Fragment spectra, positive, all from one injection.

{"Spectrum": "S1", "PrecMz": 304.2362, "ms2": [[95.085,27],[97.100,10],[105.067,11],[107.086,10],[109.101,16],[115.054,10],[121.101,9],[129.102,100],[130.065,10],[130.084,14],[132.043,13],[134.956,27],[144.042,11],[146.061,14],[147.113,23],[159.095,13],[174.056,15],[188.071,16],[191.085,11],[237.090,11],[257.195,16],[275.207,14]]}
By mass alone: 121.101 C9H13+, 109.101 C8H13+, 107.086 C8H11+, 97.100 C7H13+. Candidate ion formulas, none certain: C18H30N3O+ (48% of fragment height). RT = 7.4 min

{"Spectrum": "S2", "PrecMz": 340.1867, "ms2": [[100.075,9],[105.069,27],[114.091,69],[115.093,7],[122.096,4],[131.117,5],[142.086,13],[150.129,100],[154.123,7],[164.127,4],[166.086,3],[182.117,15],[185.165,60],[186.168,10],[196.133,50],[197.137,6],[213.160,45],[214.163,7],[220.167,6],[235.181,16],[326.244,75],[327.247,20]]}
Best ion formula, uncertain: C21H26NO3+. This scan alone may not settle the call. Some main peaks are unassigned, so the spectrum may be mixed. RT = 7.9 min

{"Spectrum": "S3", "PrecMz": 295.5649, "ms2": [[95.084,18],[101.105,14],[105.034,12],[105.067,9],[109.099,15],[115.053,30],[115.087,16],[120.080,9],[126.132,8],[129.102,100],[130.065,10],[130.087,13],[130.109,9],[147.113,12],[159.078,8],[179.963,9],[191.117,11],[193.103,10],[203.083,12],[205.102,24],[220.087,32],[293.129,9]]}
Unknown. RT = 7.7 min

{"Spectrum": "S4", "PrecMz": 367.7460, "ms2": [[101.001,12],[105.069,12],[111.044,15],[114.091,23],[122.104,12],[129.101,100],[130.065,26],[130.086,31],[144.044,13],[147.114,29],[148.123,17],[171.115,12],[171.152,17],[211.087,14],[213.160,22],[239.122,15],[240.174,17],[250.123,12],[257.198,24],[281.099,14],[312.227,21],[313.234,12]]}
Unknown. RT = 7.8 min

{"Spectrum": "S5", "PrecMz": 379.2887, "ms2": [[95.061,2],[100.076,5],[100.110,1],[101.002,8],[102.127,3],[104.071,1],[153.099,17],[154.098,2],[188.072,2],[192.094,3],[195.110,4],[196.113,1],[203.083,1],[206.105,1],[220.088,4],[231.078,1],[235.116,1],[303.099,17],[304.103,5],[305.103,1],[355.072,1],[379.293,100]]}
By mass alone: 104.071 C4H10NO2+, 102.127 C6H16N+, 100.110 C6H14N+, 95.061 C5H7N2+. RT = 9.6 min

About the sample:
Sample origin: Photorhabdus or Xenorhabdus
Acquired on: impact
Preparation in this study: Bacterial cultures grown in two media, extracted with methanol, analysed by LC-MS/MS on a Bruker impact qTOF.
Method: Bruker impact qTOF LC-MS/MS
Extract: methanol
Material: bacterial culture extract
Title: PhotoXeno Thai screen
